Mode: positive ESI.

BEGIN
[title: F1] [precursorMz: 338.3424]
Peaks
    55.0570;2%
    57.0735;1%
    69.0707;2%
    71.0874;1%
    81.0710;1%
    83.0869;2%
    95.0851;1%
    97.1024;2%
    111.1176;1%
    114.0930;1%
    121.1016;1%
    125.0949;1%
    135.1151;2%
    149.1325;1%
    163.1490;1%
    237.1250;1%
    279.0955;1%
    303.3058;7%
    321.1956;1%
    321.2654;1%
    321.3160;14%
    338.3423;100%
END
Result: Precursor loses NH3 to 321.3160, H2O + NH3 to 303.3058. Ion formula probably C22H44NO+. This spectrum alone may not be enough to confirm it. Estimated probability 0.61. Eluted at 266 s.

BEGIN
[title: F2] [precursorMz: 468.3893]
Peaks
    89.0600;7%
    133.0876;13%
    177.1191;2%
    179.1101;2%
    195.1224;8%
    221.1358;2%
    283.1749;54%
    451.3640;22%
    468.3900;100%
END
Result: Precursor loses NH3 to 451.3640. Tentatively Hexaethylene glycol monododecyl ether, CCCCCCCCCCCCOCCOCCOCCOCCOCCOCCO or a related isomer (C24H50O7, [M+NH4]+). Likely class: Organooxygen compounds. Estimated probability 0.51. Eluted at 406 s.
Structure candidates for C24H50O7 [M+NH4]+, most likely first: Hexaethylene glycol monododecyl ether, CCCCCCCCCCCCOCCOCCOCCOCCOCCOCCO 27%; CCCCCCCCCCC(C)OCCOCCOCCOCCOCCOCCO (in silico) 4%; CCCCCCCC(CCCC)OCCOCCOCCOCCOCCOCCO 3%; something else 66%

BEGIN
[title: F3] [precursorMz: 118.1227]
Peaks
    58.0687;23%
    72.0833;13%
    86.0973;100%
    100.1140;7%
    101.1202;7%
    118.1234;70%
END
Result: Precursor loses CH4O to 86.0973. Ion formula probably C6H16NO+. Another ion of the same compound would help confirm this. Estimated probability 0.78. Eluted at 418 s.

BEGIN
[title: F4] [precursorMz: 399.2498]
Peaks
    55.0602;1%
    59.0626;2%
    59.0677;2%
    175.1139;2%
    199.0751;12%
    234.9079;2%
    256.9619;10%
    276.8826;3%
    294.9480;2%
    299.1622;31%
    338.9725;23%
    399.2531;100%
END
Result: Tri(butoxyethyl)phosphate, CCCCOCCOP(=O)(OCCOCCCC)OCCOCCCC or a close isomer (C18H39O7P, [M+H]+). Eluted at 405 s.

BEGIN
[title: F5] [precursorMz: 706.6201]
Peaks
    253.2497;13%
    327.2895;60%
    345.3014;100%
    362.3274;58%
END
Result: A weak lead: MG 17:0, C20H40O4, [2M+NH4]+. Another ion of the same compound would help confirm this. Estimated probability 0.70. Eluted at 193 s.

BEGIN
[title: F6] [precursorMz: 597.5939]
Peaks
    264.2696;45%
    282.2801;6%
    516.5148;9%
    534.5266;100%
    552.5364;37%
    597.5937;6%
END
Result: Precursor loses C2H7N to 552.5364. Ion formula probably C37H77N2O3+. Estimated probability 0.81. Eluted at 426 s.

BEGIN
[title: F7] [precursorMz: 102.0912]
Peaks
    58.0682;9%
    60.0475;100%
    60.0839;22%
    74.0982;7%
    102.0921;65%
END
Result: Ion formula probably C5H12NO+. Eluted at 321 s.

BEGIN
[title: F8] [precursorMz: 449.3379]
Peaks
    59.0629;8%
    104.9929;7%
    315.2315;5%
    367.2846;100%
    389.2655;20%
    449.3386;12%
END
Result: Ranked ion formulas (unconfirmed): C26H45N2O4+, score 0.73. If right, neutral C26H44N2O4, [M+H]+. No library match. Eluted at 190 s.

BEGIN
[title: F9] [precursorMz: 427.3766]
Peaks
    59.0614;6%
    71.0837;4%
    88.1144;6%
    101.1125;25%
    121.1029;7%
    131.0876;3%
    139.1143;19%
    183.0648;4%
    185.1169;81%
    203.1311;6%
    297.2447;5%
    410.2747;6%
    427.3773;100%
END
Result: Ion formula probably C26H51O4+. A better scan would help confirm this. Estimated probability 0.77. Eluted at 341 s.

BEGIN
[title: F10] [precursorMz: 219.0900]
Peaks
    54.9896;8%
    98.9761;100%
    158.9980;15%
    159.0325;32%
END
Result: Reads as metal adduct ion. Estimated probability 0.71. Eluted at 416 s.

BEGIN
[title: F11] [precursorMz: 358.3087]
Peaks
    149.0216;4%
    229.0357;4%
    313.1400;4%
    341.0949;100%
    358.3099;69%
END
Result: The ion is C22H41NNaO+. Another ion of the same compound would help confirm this. Some main peaks are unassigned, so the spectrum may be mixed. Eluted at 230 s.

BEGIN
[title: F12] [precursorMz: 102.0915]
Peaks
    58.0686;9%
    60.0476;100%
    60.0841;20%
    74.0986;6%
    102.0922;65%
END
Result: Ion formula probably C5H12NO+. Eluted at 240 s.

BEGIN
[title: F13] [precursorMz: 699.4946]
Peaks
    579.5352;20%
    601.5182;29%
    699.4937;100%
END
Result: Precursor loses H3PO4 to 601.5182. C37H73NaO8P+; most likely C37H73O8P as [M+Na]+. No structure assigned. Likely class: Glycerophospholipids. Estimated probability 0.80. Eluted at 419 s.

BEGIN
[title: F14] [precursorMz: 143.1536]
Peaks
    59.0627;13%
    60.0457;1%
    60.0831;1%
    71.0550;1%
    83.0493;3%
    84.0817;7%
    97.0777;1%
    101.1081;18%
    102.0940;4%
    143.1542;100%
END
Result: C8H19N2+; most likely C8H18N2 as [M+H]+. No structure assigned. Likely class: Organonitrogen compounds. Estimated probability 0.87. Eluted at 414 s.
Structure candidates for C8H18N2 [M+H]+, most likely first: N,N'-di(propan-2-yl)ethene-1,2-diamine, CC(C)NC=CNC(C)C 6%; N,N'-di(propan-2-yl)ethanimidamide, CC(=NC(C)C)NC(C)C 6%; something else 88%

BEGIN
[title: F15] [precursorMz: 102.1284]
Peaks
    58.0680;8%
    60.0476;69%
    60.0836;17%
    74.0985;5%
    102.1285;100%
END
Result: Ion formula probably C6H16N+. Eluted at 415 s.

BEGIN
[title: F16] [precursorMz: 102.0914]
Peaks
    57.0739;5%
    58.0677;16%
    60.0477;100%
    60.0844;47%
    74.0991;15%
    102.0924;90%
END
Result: Ion formula probably C5H12NO+. Eluted at 405 s.

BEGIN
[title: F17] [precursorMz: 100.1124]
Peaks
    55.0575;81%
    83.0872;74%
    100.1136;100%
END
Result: The ion is C6H14N+. A better scan would help confirm this. Eluted at 413 s.

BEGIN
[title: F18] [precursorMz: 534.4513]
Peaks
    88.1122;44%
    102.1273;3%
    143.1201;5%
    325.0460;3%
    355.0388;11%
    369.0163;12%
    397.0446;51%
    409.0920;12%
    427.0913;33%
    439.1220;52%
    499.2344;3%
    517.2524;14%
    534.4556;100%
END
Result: By mass alone: 102.1273 C6H16N+, 88.1122 C5H14N+. Formula: undetermined. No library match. Eluted at 332 s.

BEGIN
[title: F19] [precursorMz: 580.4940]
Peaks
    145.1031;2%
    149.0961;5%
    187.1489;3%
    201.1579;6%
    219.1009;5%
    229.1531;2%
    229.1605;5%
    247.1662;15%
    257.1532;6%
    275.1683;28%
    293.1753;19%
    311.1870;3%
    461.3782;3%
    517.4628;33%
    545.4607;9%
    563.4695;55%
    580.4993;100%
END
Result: Precursor loses NH3 to 563.4695. Ranked ion formulas (unconfirmed): C35H66NO5+, score 0.93. If right, neutral C35H62O5, [M+NH4]+. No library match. Eluted at 406 s.

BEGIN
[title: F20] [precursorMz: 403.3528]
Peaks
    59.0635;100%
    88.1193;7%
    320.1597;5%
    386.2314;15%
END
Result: Ion formula probably C22H47N2O4+. Another ion of the same compound would help confirm this. Eluted at 192 s.

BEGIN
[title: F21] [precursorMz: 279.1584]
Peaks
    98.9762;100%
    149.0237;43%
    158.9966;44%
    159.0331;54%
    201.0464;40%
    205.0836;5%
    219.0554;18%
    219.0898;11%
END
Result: Reads as calcium adduct ion (CaC10H27N2O4+). Estimated probability 0.73. Eluted at 397 s.

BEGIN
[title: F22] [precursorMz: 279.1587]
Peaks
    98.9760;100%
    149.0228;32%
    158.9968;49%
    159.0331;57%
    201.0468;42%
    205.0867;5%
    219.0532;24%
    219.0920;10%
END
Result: Reads as calcium adduct ion (CaC10H27N2O4+). Estimated probability 0.73. Eluted at 418 s.

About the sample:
Material: lipid standards
Method: positive mode
Run type: standard
Project: Metabolomics Workbench ST000674 - GNPS - Bmal1-ethanol based diet and liver injury
Repository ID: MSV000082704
